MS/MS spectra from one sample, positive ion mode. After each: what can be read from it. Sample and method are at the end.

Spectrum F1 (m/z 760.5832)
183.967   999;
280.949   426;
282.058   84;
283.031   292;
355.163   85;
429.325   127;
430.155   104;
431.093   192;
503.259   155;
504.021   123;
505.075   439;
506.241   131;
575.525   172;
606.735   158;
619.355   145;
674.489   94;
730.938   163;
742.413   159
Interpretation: Ion formula probably C42H83NO8P+. Much of the strong signal is not assigned to this ion. RT = 0.9 min

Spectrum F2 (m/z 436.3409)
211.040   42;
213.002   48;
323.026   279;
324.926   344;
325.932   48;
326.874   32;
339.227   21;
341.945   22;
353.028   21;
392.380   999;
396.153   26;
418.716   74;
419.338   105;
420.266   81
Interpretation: Ion formula probably C26H46NO4+. Much of the strong signal is not assigned to this ion. RT = 1.5 min

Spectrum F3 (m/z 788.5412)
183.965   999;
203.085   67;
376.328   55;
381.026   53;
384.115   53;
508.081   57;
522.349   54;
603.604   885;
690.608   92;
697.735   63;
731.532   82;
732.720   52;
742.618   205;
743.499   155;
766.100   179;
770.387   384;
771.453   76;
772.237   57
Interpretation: Ion formula probably C42H79NO10P+. Class: Glycerophospholipids. Estimated probability 0.88. RT = 3.1 min.
Peak formulas, by exact mass: 183.965: C2H3NO7P+; 203.085: C16H11+; 603.604: C41H79O2+

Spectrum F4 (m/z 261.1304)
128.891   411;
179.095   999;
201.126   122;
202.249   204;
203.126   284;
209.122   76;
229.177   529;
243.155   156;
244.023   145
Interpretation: Composition C10H22NaO6+; not identified further. Another ion of the same compound would help confirm this. RT = 3.4 min

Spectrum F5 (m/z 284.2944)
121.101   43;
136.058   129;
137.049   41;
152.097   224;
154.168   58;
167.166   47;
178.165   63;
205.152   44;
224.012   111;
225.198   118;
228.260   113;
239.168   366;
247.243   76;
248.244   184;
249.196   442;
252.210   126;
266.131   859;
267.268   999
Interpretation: Ion formula probably C18H38NO+. RT = 4.3 min

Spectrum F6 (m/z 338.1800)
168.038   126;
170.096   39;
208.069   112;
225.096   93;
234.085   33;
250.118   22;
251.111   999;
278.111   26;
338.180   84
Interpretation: Ion formula probably C18H27ClN3O+. The selected precursor is its M+2 isotope peak. RT = 4.5 min

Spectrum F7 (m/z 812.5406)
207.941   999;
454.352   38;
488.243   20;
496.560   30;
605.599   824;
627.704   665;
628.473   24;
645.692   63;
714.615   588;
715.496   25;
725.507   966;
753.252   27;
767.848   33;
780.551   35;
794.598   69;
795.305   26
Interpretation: Ion formula probably C44H79NO10P+. RT = 5.2 min

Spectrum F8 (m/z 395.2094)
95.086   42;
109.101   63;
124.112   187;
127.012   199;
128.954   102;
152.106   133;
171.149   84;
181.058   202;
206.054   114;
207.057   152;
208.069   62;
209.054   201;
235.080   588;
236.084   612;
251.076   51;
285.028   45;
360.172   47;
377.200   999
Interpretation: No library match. Formula: undetermined. Mass differences fit H2O to 377.200. Low-mass fragments fit 171.149 C9H19N2O+, 124.112 C8H14N+, 109.101 C8H13+. RT = 5.6 min

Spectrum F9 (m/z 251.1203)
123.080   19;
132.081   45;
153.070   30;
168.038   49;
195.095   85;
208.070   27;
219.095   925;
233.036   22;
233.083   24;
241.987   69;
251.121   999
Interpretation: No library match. Tentative formulas, best first: C13H19N2OS+, score 0.73. The first would be C13H18N2OS as [M+H]+. Assuming C13H19N2OS+: assigned ions: 219.095 C12H15N2S+, 195.095 C10H15N2S+, 132.081 C9H10N+. Mass differences fit CH4O to 219.095. RT = 6.7 min

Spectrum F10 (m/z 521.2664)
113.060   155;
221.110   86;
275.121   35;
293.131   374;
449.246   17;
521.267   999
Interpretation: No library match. Tentative formulas, best first: C27H41N2O6S+, score 0.63. Assuming C27H41N2O6S+: fragments: 449.246 C24H37N2O4S+, 293.131 C15H21N2O2S+, 275.121 C15H19N2OS+, 221.110 C12H17N2S+, 113.060 C6H9O2+. RT = 7.2 min

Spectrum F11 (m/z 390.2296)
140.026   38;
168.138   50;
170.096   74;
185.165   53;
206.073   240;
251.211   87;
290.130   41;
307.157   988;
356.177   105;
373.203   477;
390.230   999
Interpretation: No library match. Tentative formulas, best first: C22H33ClN3O+, score 0.57. The first would be C22H32ClN3O as [M+H]+. Assuming C22H33ClN3O+: assigned ions: 373.203 C22H30ClN2O+, 307.157 C17H24ClN2O+, 290.130 C17H21ClNO+, 251.211 C15H27N2O+, 206.073 C12H13ClN+, 185.165 C10H21N2O+, 170.096 C12H12N+, 168.138 C10H18NO+. Mass differences fit NH3 to 373.203. RT = 7.8 min

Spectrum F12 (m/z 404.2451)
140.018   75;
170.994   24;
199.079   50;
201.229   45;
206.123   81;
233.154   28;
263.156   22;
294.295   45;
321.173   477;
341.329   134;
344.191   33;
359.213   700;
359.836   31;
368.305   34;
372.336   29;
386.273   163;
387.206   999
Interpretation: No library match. Tentative formulas, best first: C20H38NO5S+, score 0.27. RT = 7.9 min

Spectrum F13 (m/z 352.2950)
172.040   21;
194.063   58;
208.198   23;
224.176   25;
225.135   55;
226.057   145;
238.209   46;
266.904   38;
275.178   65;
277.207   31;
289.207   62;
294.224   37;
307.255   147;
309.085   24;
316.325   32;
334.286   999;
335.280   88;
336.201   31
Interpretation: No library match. Tentative formulas, best first: C20H38N3O2+, score 0.60. The first would be C20H37N3O2 as [M+H]+. Mass differences fit H2O to 334.286. RT = 8.5 min

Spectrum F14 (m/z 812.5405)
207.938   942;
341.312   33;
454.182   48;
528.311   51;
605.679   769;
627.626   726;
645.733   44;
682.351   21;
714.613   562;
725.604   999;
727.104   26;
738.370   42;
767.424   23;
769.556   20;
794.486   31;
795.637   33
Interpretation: Ion formula probably C44H79NO10P+. Much of the strong signal is not assigned to this ion. RT = 9.2 min

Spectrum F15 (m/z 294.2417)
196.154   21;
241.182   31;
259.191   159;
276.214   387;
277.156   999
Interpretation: Composition C18H32NO2+; not identified further. A better scan would help confirm this. Much of the strong signal is not assigned to this ion. RT = 9.7 min

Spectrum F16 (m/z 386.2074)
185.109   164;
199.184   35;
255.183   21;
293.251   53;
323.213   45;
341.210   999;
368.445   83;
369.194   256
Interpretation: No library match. Tentative formulas, best first: C19H33NO5P+, score 0.44. RT = 10.2 min

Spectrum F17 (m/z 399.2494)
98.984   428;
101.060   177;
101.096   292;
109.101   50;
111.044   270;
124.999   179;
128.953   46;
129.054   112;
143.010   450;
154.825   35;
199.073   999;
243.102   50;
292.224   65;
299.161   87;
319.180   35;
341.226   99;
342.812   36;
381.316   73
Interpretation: [M+H]+ of C18H39O7P; probably Tri(butoxyethyl)phosphate, CCCCOCCOP(=O)(OCCOCCCC)OCCOCCCC or a near isomer. Class: Organic phosphoric acids and derivatives. Estimated probability 0.86. RT = 10.5 min.
Peak formulas, by exact mass: 98.984: H4O4P+; 101.060: C5H9O2+; 101.096: C6H13O+; 109.101: C8H13+; 111.044: C6H7O2+; 124.999: C2H6O4P+; 129.054: C6H9O3+; 143.010: C2H8O5P+; 199.073: C6H16O5P+; 299.161: C12H28O6P+
Structure candidates for C18H39O7P [M+H]+, most likely first: Tri(butoxyethyl)phosphate, CCCCOCCOP(=O)(OCCOCCCC)OCCOCCCC (0.43); none of these (0.57)

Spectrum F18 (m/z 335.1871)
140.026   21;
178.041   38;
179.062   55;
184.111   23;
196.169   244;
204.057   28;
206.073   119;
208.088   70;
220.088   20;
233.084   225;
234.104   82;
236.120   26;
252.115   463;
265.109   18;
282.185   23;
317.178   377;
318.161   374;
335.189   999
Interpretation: Ion C19H28ClN2O+, likely [M+H]+ of C19H27ClN2O; structure open. Estimated probability 0.88. RT = 11.3 min.
Peak formulas, by exact mass: 140.026: C7H7ClN+; 178.041: C10H9ClN+; 179.062: C11H12Cl+; 184.111: C13H14N+; 196.169: C12H22NO+; 204.057: C12H11ClN+; 206.073: C12H13ClN+; 208.088: C12H15ClN+; 220.088: C13H15ClN+; 233.084: C13H14ClN2+; 234.104: C14H17ClN+; 236.120: C14H19ClN+ (C5H9NO lost); 252.115: C14H19ClNO+ (C5H9N lost); 317.178: C19H26ClN2+ (H2O lost); 318.161: C19H25ClNO+ (NH3 lost); 335.189: precursor

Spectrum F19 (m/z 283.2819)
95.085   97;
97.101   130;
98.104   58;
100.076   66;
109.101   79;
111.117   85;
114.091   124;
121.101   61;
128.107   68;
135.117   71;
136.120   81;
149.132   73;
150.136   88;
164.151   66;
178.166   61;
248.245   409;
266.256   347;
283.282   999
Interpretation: Composition C18H36NO+; not identified further. The selected precursor is its M+1 isotope peak. RT = 12.3 min

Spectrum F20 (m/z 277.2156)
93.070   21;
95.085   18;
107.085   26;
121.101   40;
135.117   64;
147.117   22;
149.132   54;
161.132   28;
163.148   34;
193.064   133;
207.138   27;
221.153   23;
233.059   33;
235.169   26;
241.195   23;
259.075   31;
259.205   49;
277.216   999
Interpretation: Ion C18H29O2+, likely [M+H]+ of C18H28O2; structure open. Estimated probability 0.72. RT = 12.4 min.
Peak formulas, by exact mass: 93.070: C7H9+; 95.085: C7H11+; 107.085: C8H11+; 121.101: C9H13+; 135.117: C10H15+; 147.117: C11H15+; 149.132: C11H17+; 161.132: C12H17+; 163.148: C12H19+; 207.138: C13H19O2+ (C5H10 lost); 221.153: C14H21O2+ (C4H8 lost); 235.169: C15H23O2+ (C3H6 lost); 241.195: C18H25+ (2 H2O lost); 259.205: C18H27O+ (H2O lost); 277.216: precursor

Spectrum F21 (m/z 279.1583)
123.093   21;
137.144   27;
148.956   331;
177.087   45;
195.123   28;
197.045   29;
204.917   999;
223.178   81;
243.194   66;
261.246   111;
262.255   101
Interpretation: Composition C16H23O4+; not identified further. A better scan would help confirm this. Much of the strong signal is not assigned to this ion. RT = 13.5 min

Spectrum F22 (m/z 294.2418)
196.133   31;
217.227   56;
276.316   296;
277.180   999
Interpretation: Ion formula probably C18H32NO2+. A better scan would help confirm this. Much of the strong signal is not assigned to this ion. RT = 15.1 min

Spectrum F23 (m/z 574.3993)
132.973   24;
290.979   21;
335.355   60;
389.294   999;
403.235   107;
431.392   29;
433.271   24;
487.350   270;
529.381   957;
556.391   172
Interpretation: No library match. Formula: undetermined. Mass differences fit H2O to 556.391, CH3NO to 529.381. RT = 15.5 min

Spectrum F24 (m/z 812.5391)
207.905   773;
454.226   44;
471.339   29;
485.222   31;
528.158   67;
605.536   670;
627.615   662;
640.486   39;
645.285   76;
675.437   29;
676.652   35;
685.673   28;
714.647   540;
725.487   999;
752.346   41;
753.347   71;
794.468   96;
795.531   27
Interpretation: Ion formula probably C42H80NNaO10P+. Another ion of the same compound would help confirm this. Much of the strong signal is not assigned to this ion. RT = 16.7 min

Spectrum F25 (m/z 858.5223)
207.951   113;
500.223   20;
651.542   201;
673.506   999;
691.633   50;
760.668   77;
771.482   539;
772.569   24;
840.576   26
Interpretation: Likely the lipid PS 40:6 (C46H78NO10P, [M+Na]+). Estimated probability 0.71. RT = 16.7 min

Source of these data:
Sample origin: Mus musculus
MS platform: LTQ Orbitrap Velos
Material: brain cortex
Extract: MPLEx chloroform/methanol, lipid phase
Time: 2 days
Strain: C57BL/6J
Method: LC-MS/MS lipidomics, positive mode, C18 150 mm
Treatment: mock (PBS)
Dataset: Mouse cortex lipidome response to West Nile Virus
Keywords: omics, lipidomics, WNV
MassIVE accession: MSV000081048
